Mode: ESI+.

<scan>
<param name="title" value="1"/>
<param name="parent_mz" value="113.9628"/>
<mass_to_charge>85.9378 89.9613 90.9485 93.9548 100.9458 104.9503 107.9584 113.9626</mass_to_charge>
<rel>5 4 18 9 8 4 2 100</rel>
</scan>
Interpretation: Probably not a sample metabolite as such: iron adduct ion, FeC2H4NO+. This scan alone may not settle the call. (p = 0.93). tR 598 s.

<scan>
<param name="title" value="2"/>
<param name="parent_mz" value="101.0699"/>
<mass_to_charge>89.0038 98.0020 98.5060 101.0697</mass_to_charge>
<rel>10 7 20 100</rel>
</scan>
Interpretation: Ion formula probably C4H9N2O+. This scan alone may not settle the call. tR 597 s.

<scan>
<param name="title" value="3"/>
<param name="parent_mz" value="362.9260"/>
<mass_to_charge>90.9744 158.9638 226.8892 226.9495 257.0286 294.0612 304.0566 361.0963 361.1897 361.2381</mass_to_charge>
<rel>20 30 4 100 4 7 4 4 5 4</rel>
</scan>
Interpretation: Likely inorganic or metal-containing ion. (p = 0.80). tR 596 s.

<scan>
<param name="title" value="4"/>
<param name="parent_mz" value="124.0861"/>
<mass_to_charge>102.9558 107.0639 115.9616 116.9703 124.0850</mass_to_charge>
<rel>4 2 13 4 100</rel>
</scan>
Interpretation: Ion formula probably C6H10N3+. This scan alone may not settle the call. tR 597 s.

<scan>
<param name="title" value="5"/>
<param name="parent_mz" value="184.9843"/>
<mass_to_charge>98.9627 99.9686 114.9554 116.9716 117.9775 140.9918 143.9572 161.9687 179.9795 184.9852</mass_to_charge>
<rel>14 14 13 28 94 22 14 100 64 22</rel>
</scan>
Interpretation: Likely inorganic or metal-containing ion. (p = 0.80). tR 598 s.

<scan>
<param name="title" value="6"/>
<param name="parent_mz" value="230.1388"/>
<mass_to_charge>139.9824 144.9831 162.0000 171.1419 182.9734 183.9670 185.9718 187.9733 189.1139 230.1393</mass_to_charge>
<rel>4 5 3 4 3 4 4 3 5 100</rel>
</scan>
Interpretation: Ion formula probably C12H16N5+. This ion alone may not settle the call. tR 597 s.

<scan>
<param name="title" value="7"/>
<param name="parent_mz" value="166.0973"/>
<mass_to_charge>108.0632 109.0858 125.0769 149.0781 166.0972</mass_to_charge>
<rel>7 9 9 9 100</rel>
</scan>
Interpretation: Ion formula probably C8H12N3O+. This scan alone may not settle the call. tR 596 s.

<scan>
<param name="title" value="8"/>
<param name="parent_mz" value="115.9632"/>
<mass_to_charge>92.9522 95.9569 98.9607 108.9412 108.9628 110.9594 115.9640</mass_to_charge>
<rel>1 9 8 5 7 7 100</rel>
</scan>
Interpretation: Likely inorganic or metal-containing ion. This scan alone may not settle the call. (p = 0.70). tR 597 s.

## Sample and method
Organism or sample type: Homo sapiens
MS platform: maXis
Preparation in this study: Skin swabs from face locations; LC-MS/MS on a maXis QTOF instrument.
Material: facial skin swab
Time: day 1, 0 hours after first use
Treatment: Colgate facial cleanser
Dataset: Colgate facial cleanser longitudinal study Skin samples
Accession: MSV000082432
